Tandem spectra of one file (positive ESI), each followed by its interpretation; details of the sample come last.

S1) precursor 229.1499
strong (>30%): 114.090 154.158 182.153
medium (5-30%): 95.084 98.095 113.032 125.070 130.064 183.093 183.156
Fragments with one fitting formula: 154.158 C10H20N+. Formula: undetermined. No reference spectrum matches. Elutes at 5.9 min.

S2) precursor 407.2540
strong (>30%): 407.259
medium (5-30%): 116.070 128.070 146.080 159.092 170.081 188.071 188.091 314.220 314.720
Fragments with one fitting formula: 146.080 C6H12NO3+, 116.070 C5H10NO2+. Formula: undetermined. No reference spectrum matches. Elutes at 5.7 min.

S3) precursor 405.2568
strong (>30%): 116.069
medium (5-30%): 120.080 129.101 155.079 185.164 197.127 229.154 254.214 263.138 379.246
Fragments with one fitting formula: 116.069 C5H10NO2+. Formula: undetermined. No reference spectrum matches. Elutes at 5.9 min.

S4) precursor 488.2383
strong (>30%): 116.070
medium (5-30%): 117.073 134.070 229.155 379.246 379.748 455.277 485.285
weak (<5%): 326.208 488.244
Fragments with one fitting formula: 116.070 C5H10NO2+. Ranked ion formulas (unconfirmed): C30H34NO5+ (68% of fragment height). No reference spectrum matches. Elutes at 5.7 min.

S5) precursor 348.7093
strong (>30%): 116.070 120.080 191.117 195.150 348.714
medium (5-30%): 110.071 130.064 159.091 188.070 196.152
Fragments with one fitting formula: 116.070 C5H10NO2+. Formula: undetermined. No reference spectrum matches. Elutes at 5.9 min.

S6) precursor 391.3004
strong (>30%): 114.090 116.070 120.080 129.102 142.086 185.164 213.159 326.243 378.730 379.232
Fragments with one fitting formula: 116.070 C5H10NO2+. Formula: undetermined. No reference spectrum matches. Elutes at 5.8 min.

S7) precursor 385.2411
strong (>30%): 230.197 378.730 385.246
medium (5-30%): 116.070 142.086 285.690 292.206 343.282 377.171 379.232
Fragments with one fitting formula: 116.070 C5H10NO2+. Formula: undetermined. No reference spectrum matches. Elutes at 5.8 min.

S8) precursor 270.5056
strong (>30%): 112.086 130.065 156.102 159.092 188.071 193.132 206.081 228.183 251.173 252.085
Formula: undetermined. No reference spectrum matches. Elutes at 5.9 min.

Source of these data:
Organism or sample type: Photorhabdus or Xenorhabdus
MS platform: impact
Preparation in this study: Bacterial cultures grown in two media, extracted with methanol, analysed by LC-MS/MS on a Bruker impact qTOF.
Material: bacterial culture extract
Method: Bruker impact qTOF LC-MS/MS
Extract: methanol
Data set: PhotoXeno Thai screen
Keywords: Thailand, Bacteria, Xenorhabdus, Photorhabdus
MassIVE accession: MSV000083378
